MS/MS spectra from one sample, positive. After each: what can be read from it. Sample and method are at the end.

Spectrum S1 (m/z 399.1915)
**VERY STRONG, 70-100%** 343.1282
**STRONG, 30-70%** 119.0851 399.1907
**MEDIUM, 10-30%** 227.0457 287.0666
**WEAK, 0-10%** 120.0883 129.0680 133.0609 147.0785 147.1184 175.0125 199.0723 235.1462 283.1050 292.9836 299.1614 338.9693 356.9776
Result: Best ion formula, uncertain: C22H27N2O5+. A better scan would help confirm this. Confidence 0.83. RT 0.9 min.
Peak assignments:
  399.1907 = precursor
  343.1282 = C18H19N2O5+
  287.0666 = C14H11N2O5+
  235.1462 = C18H19+
  227.0457 = C12H7N2O3+
  119.0851 = C9H11+
Structure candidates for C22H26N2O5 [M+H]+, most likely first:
  CCc1ccc(Cn2cnc3cccc(C4OC(CO)C(O)C(O)C4O)c32)cc1, p=15%
  other, p=85%

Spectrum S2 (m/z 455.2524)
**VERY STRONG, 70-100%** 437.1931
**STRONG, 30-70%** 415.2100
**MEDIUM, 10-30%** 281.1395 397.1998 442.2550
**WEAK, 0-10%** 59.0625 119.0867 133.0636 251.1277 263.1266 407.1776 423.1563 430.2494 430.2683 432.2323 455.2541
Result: Best ion formula, uncertain: C26H35N2O5+. Another ion of the same compound would help confirm this. Some main peaks are unassigned, so the spectrum may be mixed. RT 1.0 min.

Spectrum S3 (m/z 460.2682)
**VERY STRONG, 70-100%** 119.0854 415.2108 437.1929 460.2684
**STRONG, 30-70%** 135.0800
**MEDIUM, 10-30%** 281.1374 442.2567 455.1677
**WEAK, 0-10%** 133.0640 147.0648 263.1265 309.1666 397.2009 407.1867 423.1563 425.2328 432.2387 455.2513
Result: Precursor loses H2O to 442.2567, C2H7N to 415.2108. Fragments with one fitting formula: 119.0854 C9H11+. No formula scored well. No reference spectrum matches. RT 1.0 min.

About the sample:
Organism or sample type: Homo sapiens
Study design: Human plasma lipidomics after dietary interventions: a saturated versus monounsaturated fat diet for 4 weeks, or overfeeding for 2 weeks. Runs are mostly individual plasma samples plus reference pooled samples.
Run details: material: plasma
Dataset: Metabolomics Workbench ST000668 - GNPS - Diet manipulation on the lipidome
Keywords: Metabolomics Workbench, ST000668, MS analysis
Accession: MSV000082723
